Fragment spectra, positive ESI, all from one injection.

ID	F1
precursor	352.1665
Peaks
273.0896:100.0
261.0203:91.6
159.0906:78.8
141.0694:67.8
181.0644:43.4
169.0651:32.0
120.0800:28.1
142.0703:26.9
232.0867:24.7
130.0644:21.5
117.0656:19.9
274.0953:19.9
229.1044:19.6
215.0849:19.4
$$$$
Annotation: Tentatively Trp-Phe, NC(Cc1c[nH]c2ccccc12)C(=O)NC(Cc1ccccc1)C(=O)O or a related isomer (C20H21N3O3, [M+H]+). The call may need more than this one scan. It comes off at 231 s.
Chance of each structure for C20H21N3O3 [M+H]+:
Trp-Phe, NC(Cc1c[nH]c2ccccc12)C(=O)NC(Cc1ccccc1)C(=O)O 50%
none of these 50%
Peak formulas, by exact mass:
117.0656 C4H9N2O2+
120.0800 C8H10N+
130.0644 C9H8N+
141.0694 C11H9+
159.0906 C10H11N2+
169.0651 C12H9O+
181.0644 C13H9O+
215.0849 C17H11+
232.0867 C15H10N3+

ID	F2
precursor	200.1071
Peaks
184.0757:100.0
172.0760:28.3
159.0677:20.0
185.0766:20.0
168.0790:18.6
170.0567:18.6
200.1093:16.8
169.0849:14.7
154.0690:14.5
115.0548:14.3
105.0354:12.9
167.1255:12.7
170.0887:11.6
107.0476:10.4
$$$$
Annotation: Losses from the precursor: C2H4 to 172.0760. Tentative formulas, best first: C13H14NO+, score 0.63. If right, neutral C13H13NO, [M+H]+. Under C13H14NO+: fragment formulas: 184.0757 C12H10NO+, 172.0760 C11H10NO+, 115.0548 C9H7+. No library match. It comes off at 232 s.

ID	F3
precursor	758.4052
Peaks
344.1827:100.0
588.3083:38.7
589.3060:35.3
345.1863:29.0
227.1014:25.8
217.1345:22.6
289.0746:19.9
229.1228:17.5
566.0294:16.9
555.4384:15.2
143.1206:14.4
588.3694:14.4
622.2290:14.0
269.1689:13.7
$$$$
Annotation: C37H56N7O10+; most likely C37H55N7O10 as [M+H]+. No structure assigned. A better scan would help confirm this. It comes off at 235 s.
Chance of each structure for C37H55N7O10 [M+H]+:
CC(NC(=O)C(N)C(C)C)C(=O)N1CCCC1C(=O)NC(Cc1ccccc1)C(=O)N1CCCC1C(=O)NC(CCC(=O)O)C(=O)NC(C(=O)O)C(C)C (in silico) 16%
none of these 84%
Peak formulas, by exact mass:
217.1345 C13H17N2O+
229.1228 C15H17O2+
588.3083 C34H42N3O6+

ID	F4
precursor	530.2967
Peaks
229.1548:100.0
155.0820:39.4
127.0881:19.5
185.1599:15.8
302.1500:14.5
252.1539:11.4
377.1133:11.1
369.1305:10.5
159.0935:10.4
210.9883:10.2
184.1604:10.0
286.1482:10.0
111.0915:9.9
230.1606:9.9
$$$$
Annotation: Tentative composition C27H40N5O6+. A better scan would help confirm this. It comes off at 238 s.
Chance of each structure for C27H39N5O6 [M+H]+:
CCC(C)C(NC(=O)C1CCCN1C(=O)C(Cc1ccccc1)NC(=O)C1CCCN1C(=O)CN)C(=O)O 13%
CC(C)CC(NC(=O)C1CCCN1C(=O)C(Cc1ccccc1)NC(=O)C1CCCN1C(=O)CN)C(=O)O 8%
CC=C(NC(=O)C(C)N)C(=O)NC(Cc1ccccc1)C(=O)N1CCCC1C(=O)NC(CC(C)C)C(=O)O (in silico) 3%
none of these 76%
Peak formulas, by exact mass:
111.0915 C6H11N2+
155.0820 C7H11N2O2+
229.1548 C11H21N2O3+
252.1539 C9H22N3O5+
302.1500 C16H20N3O3+
369.1305 C21H21O6+

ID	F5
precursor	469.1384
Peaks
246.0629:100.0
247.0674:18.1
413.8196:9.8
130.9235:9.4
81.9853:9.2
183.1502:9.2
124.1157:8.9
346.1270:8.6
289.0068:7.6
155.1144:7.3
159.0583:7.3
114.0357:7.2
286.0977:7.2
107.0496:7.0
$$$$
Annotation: Tentative composition C26H18N6NaO2+. Another ion of the same compound would help confirm this. It comes off at 263 s.
Peak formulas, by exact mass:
107.0496 C7H7O+
246.0629 C13H9N3NaO+
286.0977 C18H12N3O+

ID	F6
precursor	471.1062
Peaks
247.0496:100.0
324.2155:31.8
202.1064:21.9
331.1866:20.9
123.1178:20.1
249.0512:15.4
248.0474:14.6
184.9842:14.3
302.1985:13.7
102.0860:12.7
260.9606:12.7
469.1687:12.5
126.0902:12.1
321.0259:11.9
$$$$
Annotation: Tentative composition C26H16N4NaO4+. A better scan would help confirm this. It comes off at 293 s.

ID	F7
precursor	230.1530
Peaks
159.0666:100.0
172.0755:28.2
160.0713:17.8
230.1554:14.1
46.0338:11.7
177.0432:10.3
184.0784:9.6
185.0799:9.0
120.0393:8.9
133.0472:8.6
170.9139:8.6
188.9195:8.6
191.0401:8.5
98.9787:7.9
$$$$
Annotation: C15H20NO+; most likely C15H19NO as [M+H]+. No structure assigned. It comes off at 298 s.
Chance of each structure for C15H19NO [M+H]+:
2-hexyl-1H-quinolin-4-one, CCCCCCc1cc(=O)c2ccccc2[nH]1 (in silico) 11%
none of these 89%
Peak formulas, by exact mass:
172.0755 C11H10NO+ (C4H10 lost)
230.1554 C15H20NO+ (precursor)

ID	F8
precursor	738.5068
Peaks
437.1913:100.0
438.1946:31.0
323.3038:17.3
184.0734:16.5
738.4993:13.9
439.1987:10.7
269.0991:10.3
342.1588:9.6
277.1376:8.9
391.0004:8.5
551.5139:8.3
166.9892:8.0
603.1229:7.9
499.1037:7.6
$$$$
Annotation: Tentative composition C41H73NO8P+. A better scan would help confirm this. Some main peaks are unassigned, so the spectrum may be mixed. It comes off at 372 s.

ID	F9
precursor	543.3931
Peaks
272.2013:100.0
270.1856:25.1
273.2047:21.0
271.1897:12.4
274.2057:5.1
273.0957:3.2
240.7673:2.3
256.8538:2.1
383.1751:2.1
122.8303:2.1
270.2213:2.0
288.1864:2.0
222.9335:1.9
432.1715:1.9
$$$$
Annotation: Tentative composition C36H51N2O2+. It comes off at 375 s.
Peak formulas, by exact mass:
270.1856 C18H24NO+
272.2013 C18H26NO+

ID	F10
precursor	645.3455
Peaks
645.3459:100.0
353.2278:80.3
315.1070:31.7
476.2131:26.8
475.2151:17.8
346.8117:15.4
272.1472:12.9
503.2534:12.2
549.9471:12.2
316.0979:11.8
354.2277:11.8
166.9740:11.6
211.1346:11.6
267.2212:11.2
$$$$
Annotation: Tentative composition C30H54NaO13+. A better scan would help confirm this. It comes off at 378 s.

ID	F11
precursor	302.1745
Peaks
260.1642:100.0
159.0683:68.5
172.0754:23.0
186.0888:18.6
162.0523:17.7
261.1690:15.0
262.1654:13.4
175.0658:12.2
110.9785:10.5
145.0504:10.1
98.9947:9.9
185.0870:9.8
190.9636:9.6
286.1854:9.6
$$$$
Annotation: Tentative composition C18H24NO3+. It comes off at 381 s.
Peak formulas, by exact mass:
172.0754 C11H10NO+
260.1642 C16H22NO2+ (C2H2O lost)

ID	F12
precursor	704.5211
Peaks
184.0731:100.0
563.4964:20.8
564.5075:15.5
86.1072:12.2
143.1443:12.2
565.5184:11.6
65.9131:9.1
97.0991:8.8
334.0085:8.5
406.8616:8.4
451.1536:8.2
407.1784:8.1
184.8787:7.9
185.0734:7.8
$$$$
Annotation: Tentative composition C38H75NO8P+. It comes off at 389 s.
Peak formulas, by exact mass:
143.1443 C9H19O+
184.0731 C5H15NO4P+
564.5075 C32H71NO4P+
565.5184 C36H69O4+

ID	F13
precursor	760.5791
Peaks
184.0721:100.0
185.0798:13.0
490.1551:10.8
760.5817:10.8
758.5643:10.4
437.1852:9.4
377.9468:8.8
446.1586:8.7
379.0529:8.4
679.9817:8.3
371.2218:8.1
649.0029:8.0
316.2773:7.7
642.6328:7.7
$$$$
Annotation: A weak lead: PC 34:1, C42H82NO8P, [M+H]+. A better scan would help confirm this. It comes off at 395 s.
Peak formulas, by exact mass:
184.0721 C5H15NO4P+
185.0798 C9H13O4+
760.5817 C42H83NO8P+ (precursor)

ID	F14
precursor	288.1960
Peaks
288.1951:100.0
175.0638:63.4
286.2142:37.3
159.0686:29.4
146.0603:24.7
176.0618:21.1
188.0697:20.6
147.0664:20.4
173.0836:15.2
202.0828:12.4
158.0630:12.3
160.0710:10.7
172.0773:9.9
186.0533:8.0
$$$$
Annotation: Ion formula C18H26NO2+; adduct and structure open. It comes off at 401 s.

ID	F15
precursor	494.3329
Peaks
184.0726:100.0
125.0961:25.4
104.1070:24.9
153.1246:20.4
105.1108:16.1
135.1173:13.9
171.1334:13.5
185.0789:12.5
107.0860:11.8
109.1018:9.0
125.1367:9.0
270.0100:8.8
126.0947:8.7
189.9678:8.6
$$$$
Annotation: Low-mass fragments fit 135.1173 C10H15+, 109.1018 C8H13+, 107.0860 C8H11+, 104.1070 C5H14NO+. Often a marker: 104.1070 (choline); isomers are possible. No confident formula. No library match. It comes off at 403 s.

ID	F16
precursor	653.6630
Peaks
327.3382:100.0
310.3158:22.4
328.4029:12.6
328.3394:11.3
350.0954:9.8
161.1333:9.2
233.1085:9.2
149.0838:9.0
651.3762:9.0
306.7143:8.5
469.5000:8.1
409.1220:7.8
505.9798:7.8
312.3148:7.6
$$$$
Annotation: Tentative composition C40H85N4O2+. A better scan would help confirm this. It comes off at 407 s.
Peak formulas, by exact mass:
161.1333 C12H17+
327.3382 C20H43N2O+
469.5000 C31H65O2+

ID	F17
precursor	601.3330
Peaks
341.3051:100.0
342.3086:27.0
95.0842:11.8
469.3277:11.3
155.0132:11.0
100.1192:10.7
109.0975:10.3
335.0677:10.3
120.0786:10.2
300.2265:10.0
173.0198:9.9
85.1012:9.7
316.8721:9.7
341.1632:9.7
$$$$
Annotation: A weak lead: LPI 18:0, C27H53O12P, [M+H]+. It comes off at 424 s.
Peak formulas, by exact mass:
85.1012 C6H13+
95.0842 C7H11+
173.0198 C3H10O6P+
341.3051 C21H41O3+
469.3277 C23H50O7P+

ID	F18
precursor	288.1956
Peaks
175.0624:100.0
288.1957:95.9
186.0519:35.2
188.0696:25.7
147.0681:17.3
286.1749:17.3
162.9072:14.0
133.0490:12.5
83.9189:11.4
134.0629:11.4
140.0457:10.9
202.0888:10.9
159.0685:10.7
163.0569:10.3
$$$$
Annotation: Ion formula C18H26NO2+; adduct and structure open. It comes off at 425 s.

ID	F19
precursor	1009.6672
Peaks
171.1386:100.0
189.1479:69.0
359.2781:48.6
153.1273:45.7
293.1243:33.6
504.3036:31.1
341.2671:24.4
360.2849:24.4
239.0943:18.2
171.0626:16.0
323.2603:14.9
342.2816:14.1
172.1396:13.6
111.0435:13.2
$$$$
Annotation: Tentative composition C52H97O18+. It comes off at 445 s.
Chance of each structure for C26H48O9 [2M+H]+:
Rha-C10-C10, CCCCCCCC(CC(=O)O)OC(=O)CC(CCCCCCC)OC1OC(C)C(O)C(O)C1O 30%
none of these 70%
Peak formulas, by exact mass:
111.0435 C6H7O2+
153.1273 C10H17O+
171.1386 C10H19O2+
189.1479 C10H21O3+
293.1243 C12H21O8+
323.2603 C20H35O3+
341.2671 C20H37O4+
359.2781 C20H39O5+

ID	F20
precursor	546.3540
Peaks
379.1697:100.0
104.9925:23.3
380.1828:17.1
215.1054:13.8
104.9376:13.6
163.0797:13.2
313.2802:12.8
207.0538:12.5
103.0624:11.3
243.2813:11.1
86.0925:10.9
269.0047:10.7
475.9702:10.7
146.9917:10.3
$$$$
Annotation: Ion formula C26H54NNaO7P+; adduct and structure open. A better scan would help confirm this. It comes off at 448 s.

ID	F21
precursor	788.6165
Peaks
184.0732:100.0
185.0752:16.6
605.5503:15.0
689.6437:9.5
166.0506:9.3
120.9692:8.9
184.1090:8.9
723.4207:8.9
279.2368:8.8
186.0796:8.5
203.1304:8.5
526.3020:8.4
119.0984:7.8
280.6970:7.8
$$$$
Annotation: C44H87NO8P+; most likely C44H86NO8P as [M+H]+. No structure assigned. Class: Glycerophospholipids. It comes off at 459 s.
Peak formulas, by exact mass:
120.9692 C2H2O4P+
166.0506 C8H8NO3+
184.0732 C5H15NO4P+
184.1090 C6H19NO3P+
605.5503 C39H73O4+

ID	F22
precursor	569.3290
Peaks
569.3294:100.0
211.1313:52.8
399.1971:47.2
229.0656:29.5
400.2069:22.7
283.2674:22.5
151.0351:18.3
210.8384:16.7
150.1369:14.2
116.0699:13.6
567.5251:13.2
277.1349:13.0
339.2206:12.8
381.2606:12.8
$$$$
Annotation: Tentative composition C28H50NaO10+. A better scan would help confirm this. It comes off at 467 s.

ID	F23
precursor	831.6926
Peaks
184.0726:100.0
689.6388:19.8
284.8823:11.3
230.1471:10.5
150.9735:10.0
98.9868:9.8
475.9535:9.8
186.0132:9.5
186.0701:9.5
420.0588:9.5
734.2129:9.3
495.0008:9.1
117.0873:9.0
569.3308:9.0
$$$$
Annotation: A weak lead: SM 42:0;O4, C47H97N2O8P, [M+H-H2O]+. It comes off at 468 s.
Peak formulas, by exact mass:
184.0726 C5H15NO4P+

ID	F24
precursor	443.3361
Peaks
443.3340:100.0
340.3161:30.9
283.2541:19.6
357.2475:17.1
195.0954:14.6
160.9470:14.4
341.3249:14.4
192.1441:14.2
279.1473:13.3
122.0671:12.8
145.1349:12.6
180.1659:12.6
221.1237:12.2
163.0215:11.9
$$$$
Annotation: Low-mass fragments fit 145.1349 C7H17N2O+. No confident formula. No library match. It comes off at 469 s.

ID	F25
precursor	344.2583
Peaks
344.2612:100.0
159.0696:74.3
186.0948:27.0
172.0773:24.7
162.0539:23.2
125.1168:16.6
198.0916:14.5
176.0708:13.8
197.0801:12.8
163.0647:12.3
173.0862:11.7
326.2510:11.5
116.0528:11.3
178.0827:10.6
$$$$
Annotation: C22H34NO2+; most likely C22H33NO2 as [M+H]+. No structure assigned. Some main peaks are unassigned, so the spectrum may be mixed. It comes off at 470 s.

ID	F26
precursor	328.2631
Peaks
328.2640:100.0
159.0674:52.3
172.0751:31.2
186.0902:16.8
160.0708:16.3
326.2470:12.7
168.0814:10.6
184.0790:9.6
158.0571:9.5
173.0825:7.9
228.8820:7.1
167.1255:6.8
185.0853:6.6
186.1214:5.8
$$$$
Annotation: C22H34NO+; most likely C22H33NO as [M+H]+. No structure assigned. A better scan would help confirm this. It comes off at 473 s.
Chance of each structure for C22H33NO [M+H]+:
2-Tridecyl-1H-quinolin-4-one, CCCCCCCCCCCCCc1cc(=O)c2ccccc2[nH]1 31%
2-dodecyl-1-methylquinolin-4-one, CCCCCCCCCCCCc1cc(=O)c2ccccc2n1C 5%
none of these 64%
Peak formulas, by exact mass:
168.0814 C12H10N+
172.0751 C11H10NO+
186.0902 C12H12NO+
328.2640 C22H34NO+ (precursor)

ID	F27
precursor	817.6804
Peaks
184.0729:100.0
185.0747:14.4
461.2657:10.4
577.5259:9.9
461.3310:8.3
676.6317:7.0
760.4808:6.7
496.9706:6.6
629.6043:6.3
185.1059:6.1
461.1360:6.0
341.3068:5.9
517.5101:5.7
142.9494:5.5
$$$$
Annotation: Tentative composition C46H94N2O7P+. It comes off at 478 s.
Peak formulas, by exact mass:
184.0729 C5H15NO4P+
577.5259 C36H69N2O3+
676.6317 C40H87NO4P+

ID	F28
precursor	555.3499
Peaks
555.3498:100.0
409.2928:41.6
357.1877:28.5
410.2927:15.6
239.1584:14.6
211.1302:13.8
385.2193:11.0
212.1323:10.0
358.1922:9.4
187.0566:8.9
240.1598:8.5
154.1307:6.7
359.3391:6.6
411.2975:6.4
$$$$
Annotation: Tentatively CCCCCCCCCC(CC(=O)O)OC(=O)CC(CCCCCCC)OC1OC(C)C(O)C(O)C1O or a related isomer (C28H52O9, [M+Na]+). A better scan would help confirm this. It comes off at 487 s.
Chance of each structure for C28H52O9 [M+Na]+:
CCCCCCCCCC(CC(=O)O)OC(=O)CC(CCCCCCC)OC1OC(C)C(O)C(O)C1O 36%
CCCCCCCCCC(CC(=O)OC(CCCCCCC)CC(=O)O)OC1OC(C)C(O)C(O)C1O 13%
none of these 51%
Peak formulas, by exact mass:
187.0566 C6H12NaO5+
211.1302 C10H20NaO3+
357.1877 C16H30NaO7+
409.2928 C22H42NaO5+
555.3498 C28H52NaO9+ (precursor)

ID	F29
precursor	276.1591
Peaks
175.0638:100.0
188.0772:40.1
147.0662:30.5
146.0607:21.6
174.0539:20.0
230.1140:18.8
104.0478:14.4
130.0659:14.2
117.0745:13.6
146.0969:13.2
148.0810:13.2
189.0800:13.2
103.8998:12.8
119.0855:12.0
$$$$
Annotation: C16H22NO3+; most likely C16H21NO3 as [M+H]+. No structure assigned. It comes off at 489 s.

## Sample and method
Study organism: Homo sapiens
Instrument: maXis
Preparation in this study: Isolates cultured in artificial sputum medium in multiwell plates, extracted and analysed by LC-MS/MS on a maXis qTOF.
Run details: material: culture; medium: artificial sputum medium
Dataset: CF Strains ASM Media
Tags: Cystic Fibrosis, isolates, pathogen
